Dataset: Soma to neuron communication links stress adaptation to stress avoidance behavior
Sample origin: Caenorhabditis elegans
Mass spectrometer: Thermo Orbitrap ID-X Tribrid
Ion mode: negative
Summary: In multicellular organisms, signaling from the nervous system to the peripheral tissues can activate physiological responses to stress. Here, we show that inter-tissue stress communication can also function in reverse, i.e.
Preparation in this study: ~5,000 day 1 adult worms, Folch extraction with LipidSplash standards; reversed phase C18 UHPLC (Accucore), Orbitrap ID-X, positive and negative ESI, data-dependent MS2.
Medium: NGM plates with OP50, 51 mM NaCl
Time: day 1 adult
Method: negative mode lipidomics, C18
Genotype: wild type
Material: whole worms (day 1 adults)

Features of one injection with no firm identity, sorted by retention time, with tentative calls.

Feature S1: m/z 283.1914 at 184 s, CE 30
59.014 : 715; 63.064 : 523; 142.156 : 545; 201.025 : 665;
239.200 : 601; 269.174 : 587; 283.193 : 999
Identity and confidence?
Best ion formula, uncertain: C16H27O4-. The spectrum may be mixed.

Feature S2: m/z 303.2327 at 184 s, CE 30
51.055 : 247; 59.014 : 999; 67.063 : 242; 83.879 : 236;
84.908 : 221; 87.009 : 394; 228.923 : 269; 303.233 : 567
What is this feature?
Best ion formula, uncertain: C20H31O2-. Much of the strong signal is not assigned to this ion. The spectrum may be mixed.

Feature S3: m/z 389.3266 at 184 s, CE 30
59.014 : 999 = C2H3O2-; 70.090 : 89; 76.909 : 84; 87.008 : 98 = C3H3O3-;
167.916 : 101; 296.850 : 81
Which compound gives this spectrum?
Best ion formula, uncertain: C22H45O5-. This scan alone may not settle the call. The spectrum may be mixed.

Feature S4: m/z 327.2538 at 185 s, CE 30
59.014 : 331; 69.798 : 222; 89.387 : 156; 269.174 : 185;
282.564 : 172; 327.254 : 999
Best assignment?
Composition C19H35O4-; not identified further. This scan alone may not settle the call. The spectrum may be mixed.

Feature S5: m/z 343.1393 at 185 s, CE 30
54.520 : 227; 59.014 : 999 = C2H3O2-; 67.125 : 235; 87.009 : 263 = C3H3O3-;
113.060 : 338 = C6H9O2-; 121.747 : 226
Identity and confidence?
Composition C16H23O8-; not identified further. The spectrum may be mixed.

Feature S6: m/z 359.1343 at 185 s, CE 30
59.014 : 999 = C2H3O2-; 61.988 : 202; 100.077 : 165; 229.141 : 141
Best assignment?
Best ion formula, uncertain: C16H23O9-. The spectrum may be mixed.

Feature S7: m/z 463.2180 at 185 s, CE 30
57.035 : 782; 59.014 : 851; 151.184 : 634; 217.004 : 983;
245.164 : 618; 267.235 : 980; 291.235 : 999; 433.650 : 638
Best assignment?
Best ion formula, uncertain: C21H35O11-. This ion alone may not settle the call. The spectrum may be mixed.

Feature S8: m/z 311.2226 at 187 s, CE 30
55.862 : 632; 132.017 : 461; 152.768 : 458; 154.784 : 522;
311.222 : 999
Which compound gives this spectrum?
Composition C18H31O4-; not identified further. This scan alone may not settle the call. The spectrum may be mixed.

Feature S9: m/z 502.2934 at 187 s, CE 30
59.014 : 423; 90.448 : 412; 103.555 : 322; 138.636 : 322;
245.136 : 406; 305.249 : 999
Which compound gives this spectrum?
Likely the lipid LPE 20:3 (C25H46NO7P, [M-H]-).

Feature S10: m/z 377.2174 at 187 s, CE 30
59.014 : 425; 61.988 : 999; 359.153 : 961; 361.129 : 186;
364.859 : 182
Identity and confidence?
Best ion formula, uncertain: C18H33O8-. This ion alone may not settle the call. Much of the strong signal is not assigned to this ion. The spectrum may be mixed.

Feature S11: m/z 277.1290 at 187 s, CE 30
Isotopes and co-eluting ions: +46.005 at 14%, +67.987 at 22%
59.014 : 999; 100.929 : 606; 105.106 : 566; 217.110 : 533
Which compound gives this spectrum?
Best ion formula, uncertain: C12H21O7-.

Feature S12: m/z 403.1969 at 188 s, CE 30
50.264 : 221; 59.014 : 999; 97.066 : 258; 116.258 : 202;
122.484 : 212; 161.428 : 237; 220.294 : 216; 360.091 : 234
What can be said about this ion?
Best ion formula, uncertain: C19H31O9-. Much of the strong signal is not assigned to this ion. The spectrum may be mixed.

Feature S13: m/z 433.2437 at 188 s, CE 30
59.014 : 999 = C2H3O2-; 61.988 : 247; 99.046 : 232 = C5H7O2-; 185.081 : 197 = C9H13O4-
Which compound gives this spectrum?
Best ion formula, uncertain: C21H37O9-. This scan alone may not settle the call. The spectrum may be mixed.

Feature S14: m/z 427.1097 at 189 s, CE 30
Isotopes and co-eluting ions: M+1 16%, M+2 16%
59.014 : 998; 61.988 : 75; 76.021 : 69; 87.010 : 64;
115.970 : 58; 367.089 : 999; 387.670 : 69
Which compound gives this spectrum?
Precursor loses C2H4O2 to 367.089. Formula: undetermined. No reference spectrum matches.

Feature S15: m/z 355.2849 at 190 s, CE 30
59.014 : 999 = C2H3O2-; 73.265 : 131; 97.579 : 113; 104.686 : 114;
106.416 : 111; 343.177 : 121; 355.285 : 423 = precursor
Which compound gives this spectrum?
Composition C21H39O4-; not identified further. This scan alone may not settle the call. The spectrum may be mixed.
